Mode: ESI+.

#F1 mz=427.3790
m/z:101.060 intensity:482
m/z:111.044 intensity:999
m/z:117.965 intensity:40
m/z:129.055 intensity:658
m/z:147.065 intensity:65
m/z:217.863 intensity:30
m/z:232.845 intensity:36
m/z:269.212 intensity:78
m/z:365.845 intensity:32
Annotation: Ion C26H51O4+, likely [M+H]+ of C26H50O4; structure open. Class: Fatty Acyls. (p = 0.99). Eluted at 6.8 min.
Assigned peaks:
101.060 C5H9O2+
111.044 C6H7O2+
129.055 C6H9O3+
147.065 C6H11O4+
269.212 C16H29O3+
Candidates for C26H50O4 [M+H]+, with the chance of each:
bis(8-methylnonyl) hexanedioate, CC(C)CCCCCCCOC(=O)CCCCC(=O)OCCCCCCCC(C)C 21%
didecyl hexanedioate, CCCCCCCCCCOC(=O)CCCCC(=O)OCCCCCCCCCC 8%
bis(5-methyl-2-propan-2-ylhexyl) hexanedioate, CC(C)CCC(COC(=O)CCCCC(=O)OCC(CCC(C)C)C(C)C)C(C)C 3%
other 68%

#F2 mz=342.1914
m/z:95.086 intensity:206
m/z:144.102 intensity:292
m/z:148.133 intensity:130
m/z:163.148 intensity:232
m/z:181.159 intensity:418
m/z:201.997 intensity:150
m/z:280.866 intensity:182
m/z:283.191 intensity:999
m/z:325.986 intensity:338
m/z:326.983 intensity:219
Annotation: By mass alone: 163.148 C12H19+, 148.133 C7H18NO2+, 144.102 C7H14NO2+, 95.086 C7H11+. No confident formula. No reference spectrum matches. Eluted at 7.3 min.

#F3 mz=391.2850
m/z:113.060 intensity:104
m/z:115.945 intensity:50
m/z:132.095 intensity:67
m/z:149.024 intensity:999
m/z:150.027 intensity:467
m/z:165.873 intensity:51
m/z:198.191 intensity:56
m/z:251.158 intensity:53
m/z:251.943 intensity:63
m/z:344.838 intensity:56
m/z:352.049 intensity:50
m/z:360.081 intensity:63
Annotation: Ion C24H39O4+, likely [M+H]+ of C24H38O4; structure open. Class: Benzene and substituted derivatives. (p = 0.71). Eluted at 7.5 min.
Assigned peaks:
113.060 C6H9O2+
149.024 C8H5O3+

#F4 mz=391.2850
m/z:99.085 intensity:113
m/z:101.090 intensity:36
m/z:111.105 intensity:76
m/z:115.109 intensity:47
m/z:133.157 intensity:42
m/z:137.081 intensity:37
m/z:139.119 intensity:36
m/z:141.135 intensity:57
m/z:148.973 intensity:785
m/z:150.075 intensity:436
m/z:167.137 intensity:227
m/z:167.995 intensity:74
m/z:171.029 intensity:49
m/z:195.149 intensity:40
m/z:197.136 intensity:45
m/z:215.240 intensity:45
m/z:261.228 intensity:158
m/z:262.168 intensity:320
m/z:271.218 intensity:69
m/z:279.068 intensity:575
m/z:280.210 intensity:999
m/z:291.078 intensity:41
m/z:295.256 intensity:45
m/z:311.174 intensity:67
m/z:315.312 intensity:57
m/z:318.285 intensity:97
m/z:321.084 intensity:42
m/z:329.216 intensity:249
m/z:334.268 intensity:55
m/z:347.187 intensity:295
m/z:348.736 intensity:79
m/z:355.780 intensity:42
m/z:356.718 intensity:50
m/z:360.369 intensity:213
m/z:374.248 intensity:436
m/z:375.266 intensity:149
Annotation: Ion formula probably C24H39O4+. A better scan would help confirm this. Some main peaks are unassigned, so the spectrum may be mixed. Eluted at 7.5 min.

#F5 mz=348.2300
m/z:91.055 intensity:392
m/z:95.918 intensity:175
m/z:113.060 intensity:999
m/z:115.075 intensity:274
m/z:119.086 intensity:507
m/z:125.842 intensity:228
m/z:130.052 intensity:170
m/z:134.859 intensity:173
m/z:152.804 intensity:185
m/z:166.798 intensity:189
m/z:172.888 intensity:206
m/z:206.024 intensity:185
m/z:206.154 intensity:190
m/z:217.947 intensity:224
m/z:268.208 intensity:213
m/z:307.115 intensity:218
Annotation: By mass alone: 119.086 C9H11+, 115.075 C6H11O2+, 113.060 C6H9O2+, 91.055 C7H7+. No confident formula. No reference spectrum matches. Eluted at 7.6 min.

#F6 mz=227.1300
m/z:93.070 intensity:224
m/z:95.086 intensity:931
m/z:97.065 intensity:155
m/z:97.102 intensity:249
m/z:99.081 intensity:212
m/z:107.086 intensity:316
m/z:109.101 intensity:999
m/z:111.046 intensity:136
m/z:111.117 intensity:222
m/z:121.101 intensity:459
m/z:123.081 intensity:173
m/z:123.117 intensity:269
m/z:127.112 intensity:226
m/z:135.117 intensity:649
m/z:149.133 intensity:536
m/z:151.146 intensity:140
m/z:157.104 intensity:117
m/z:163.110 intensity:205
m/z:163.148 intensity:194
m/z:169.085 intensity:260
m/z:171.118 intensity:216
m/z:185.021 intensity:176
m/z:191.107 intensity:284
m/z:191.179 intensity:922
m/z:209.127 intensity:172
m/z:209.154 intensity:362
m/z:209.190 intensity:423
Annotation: By mass alone: 171.118 C13H15+, 163.148 C12H19+, 149.133 C11H17+, 135.117 C10H15+, 127.112 C8H15O+, 123.117 C9H15+, 123.081 C8H11O+, 121.101 C9H13+, 111.117 C8H15+, 109.101 C8H13+, 107.086 C8H11+, 97.102 C7H13+, 95.086 C7H11+, 93.070 C7H9+. No confident formula. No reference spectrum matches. Eluted at 7.7 min.

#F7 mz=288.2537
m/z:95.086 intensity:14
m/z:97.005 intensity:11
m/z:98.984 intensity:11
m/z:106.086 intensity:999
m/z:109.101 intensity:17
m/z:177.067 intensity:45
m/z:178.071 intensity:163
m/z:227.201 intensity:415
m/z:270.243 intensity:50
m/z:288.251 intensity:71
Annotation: Likely Lauryl diethanolamide, CCCCCCCCCCCC(=O)N(CCO)CCO or a close isomer (C16H33NO3, [M+H]+). Class: Fatty Acyls. (p = 0.82). Eluted at 7.8 min.
Assigned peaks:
106.086 C4H12NO2+
227.201 C14H27O2+ (loss of C2H7NO)
270.243 C16H32NO2+ (loss of H2O)
288.251 C16H34NO3+ (precursor)
Candidates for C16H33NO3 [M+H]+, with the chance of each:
Lauryl diethanolamide, CCCCCCCCCCCC(=O)N(CCO)CCO 43%
other 57%

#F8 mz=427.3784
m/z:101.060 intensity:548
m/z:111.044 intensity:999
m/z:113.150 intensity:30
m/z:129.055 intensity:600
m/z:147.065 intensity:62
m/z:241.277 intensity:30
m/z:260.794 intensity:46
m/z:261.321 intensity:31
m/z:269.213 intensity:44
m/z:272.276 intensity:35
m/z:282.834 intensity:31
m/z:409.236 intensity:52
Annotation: Ion C26H51O4+, likely [M+H]+ of C26H50O4; structure open. Class: Fatty Acyls. (p = 0.99). Eluted at 8.0 min.
Assigned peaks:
101.060 C5H9O2+
111.044 C6H7O2+
129.055 C6H9O3+
147.065 C6H11O4+
269.213 C16H29O3+
Candidates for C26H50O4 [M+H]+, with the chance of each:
bis(8-methylnonyl) hexanedioate, CC(C)CCCCCCCOC(=O)CCCCC(=O)OCCCCCCCC(C)C 21%
didecyl hexanedioate, CCCCCCCCCCOC(=O)CCCCC(=O)OCCCCCCCCCC 8%
bis(5-methyl-2-propan-2-ylhexyl) hexanedioate, CC(C)CCC(COC(=O)CCCCC(=O)OCC(CCC(C)C)C(C)C)C(C)C 3%
other 68%

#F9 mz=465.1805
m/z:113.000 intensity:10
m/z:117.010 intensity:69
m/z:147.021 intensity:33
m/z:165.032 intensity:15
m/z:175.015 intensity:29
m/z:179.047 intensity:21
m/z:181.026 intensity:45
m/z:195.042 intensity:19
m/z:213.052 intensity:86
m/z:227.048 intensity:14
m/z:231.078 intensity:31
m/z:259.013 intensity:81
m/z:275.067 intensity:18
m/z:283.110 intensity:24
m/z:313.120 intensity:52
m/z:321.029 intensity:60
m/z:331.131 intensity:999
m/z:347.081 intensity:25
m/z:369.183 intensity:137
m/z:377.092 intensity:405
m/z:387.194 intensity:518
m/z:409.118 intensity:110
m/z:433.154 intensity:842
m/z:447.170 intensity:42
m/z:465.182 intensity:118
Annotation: Mass differences fit CH4O to 433.154, C4H8 to 409.118. Tentative formulas, best first: C20H35O8P2+ 0.61. If right, neutral C20H34O8P2, [M+H]+. Assuming C20H35O8P2+: main product ions: 447.170 C20H33O7P2+, 433.154 C19H31O7P2+, 409.118 C16H27O8P2+, 377.092 C15H23O7P2+, 369.183 C19H30O5P+, 321.029 C11H15O7P2+, 313.120 C15H22O5P+, 259.013 C6H13O7P2+, 181.026 C5H10O5P+. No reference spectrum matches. Eluted at 8.1 min.

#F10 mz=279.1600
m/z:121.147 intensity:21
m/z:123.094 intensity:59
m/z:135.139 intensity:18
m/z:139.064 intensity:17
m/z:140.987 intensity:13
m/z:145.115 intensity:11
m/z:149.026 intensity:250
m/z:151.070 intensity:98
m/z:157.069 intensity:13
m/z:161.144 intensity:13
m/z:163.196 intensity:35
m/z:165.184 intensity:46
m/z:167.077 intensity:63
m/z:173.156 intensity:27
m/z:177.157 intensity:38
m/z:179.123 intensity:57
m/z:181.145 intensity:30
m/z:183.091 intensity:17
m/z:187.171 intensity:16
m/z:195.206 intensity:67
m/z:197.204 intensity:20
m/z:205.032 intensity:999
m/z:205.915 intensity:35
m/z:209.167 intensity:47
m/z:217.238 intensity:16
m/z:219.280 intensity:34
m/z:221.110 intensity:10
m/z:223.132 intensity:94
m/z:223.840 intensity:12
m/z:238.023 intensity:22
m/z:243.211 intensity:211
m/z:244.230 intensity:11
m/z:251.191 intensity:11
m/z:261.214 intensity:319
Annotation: Ion formula C16H23O4+; adduct and structure open. A better scan would help confirm this. Some main peaks are unassigned, so the spectrum may be mixed. Eluted at 8.4 min.

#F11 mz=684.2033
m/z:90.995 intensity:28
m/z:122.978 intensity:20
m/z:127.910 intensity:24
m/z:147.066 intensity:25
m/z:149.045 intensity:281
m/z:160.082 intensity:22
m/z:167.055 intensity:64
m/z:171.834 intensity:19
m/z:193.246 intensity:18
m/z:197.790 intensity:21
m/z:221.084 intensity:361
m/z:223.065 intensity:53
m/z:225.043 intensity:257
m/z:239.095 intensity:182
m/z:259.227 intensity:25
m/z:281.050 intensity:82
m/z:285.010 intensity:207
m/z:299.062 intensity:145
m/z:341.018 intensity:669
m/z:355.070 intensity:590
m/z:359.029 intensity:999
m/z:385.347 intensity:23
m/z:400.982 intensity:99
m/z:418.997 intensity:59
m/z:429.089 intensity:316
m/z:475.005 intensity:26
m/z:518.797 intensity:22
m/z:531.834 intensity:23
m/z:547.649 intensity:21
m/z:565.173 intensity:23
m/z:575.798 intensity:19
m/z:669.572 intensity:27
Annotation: Reads as siloxane background ion. (p = 0.95). Eluted at 8.4 min.

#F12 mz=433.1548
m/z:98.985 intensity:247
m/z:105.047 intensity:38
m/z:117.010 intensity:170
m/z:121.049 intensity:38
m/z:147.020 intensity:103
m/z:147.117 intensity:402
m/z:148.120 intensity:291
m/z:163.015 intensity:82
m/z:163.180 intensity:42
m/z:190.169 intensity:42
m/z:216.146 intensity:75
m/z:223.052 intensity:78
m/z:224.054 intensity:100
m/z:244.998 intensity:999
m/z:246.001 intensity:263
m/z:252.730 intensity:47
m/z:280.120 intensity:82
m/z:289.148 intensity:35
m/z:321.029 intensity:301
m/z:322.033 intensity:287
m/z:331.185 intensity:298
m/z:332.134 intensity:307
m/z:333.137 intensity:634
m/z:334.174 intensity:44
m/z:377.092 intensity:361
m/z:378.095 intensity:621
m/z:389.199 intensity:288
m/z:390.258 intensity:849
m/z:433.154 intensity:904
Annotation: Mass differences fit C4H8 to 377.092. By mass alone: 147.117 C11H15+. No confident formula. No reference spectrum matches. Eluted at 8.6 min.

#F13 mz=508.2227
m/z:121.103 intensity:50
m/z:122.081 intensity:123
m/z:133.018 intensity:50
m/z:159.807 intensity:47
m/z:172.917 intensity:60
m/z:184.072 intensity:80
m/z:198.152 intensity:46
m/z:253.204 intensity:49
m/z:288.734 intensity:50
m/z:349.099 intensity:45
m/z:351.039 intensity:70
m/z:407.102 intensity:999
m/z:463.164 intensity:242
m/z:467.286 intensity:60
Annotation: Mass differences fit C2H7N to 463.164. By mass alone: 122.081 C4H12NO3+. No confident formula. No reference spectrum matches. Eluted at 9.1 min.

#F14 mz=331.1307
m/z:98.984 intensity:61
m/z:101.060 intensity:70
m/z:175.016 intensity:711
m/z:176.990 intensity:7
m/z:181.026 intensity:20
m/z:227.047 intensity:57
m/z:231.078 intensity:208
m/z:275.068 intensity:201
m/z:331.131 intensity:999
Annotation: Ion formula probably C15H24O6P+. (p = 0.50). Eluted at 9.1 min.
Assigned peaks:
98.984 H4O4P+
101.060 C5H9O2+
175.016 C6H8O4P+
227.047 C10H12O4P+
231.078 C10H16O4P+
275.068 C11H16O6P+ (loss of C4H8)
331.131 C15H24O6P+ (precursor)
Candidates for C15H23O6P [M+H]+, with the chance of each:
CCCCOP(=O)(OCC1(CO)COC1)Oc1ccccc1 (in silico) 15%
other 85%

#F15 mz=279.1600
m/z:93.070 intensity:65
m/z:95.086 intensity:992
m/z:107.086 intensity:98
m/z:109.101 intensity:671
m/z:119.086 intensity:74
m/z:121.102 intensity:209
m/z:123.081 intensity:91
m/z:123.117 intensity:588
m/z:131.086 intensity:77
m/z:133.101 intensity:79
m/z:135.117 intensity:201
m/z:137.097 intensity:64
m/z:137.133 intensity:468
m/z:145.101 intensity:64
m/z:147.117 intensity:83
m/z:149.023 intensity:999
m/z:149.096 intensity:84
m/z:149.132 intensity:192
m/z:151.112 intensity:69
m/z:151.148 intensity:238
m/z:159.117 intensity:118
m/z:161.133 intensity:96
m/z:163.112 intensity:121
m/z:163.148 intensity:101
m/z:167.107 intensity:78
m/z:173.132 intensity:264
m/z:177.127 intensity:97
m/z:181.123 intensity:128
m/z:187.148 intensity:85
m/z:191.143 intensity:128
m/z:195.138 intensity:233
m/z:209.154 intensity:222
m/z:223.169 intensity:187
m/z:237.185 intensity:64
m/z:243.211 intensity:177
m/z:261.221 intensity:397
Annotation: Ion C16H23O4+, likely [M+H]+ of C16H22O4; structure open. Class: Benzene and substituted derivatives. (p = 0.95). Eluted at 9.4 min.
Assigned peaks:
93.070 C7H9+
95.086 C7H11+
107.086 C8H11+
109.101 C8H13+
119.086 C9H11+
121.102 C9H13+
123.081 C8H11O+
123.117 C9H15+
131.086 C10H11+
133.101 C10H13+
135.117 C10H15+
137.097 C9H13O+
137.133 C10H17+
145.101 C11H13+
147.117 C11H15+
149.023 C8H5O3+
149.096 C10H13O+
149.132 C11H17+
151.112 C10H15O+
151.148 C11H19+
159.117 C12H15+
161.133 C12H17+
163.112 C11H15O+
163.148 C12H19+
167.107 C10H15O2+
173.132 C13H17+
177.127 C12H17O+
181.123 C11H17O2+ (loss of C5H6O2)
187.148 C14H19+ (loss of C2H4O4)
191.143 C13H19O+ (loss of C3H4O3)
195.138 C12H19O2+ (loss of C4H4O2)
209.154 C13H21O2+ (loss of C3H2O2)
223.169 C14H23O2+ (loss of C2O2)
Candidates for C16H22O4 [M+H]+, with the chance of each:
Dibutyl phthalate, CCCCOC(=O)c1ccccc1C(=O)OCCCC 30%
Diisobutyl phthalate, CC(C)COC(=O)c1ccccc1C(=O)OCC(C)C 10%
MEHP, CCCCC(CC)COC(=O)c1ccccc1C(=O)O 4%
other 56%

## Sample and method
Source: Mus musculus
MS platform: LTQ Orbitrap Velos
Method: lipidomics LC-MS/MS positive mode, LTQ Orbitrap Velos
Treatment: mock infection (PBS)
Time: 2 days
Material: lung
Project: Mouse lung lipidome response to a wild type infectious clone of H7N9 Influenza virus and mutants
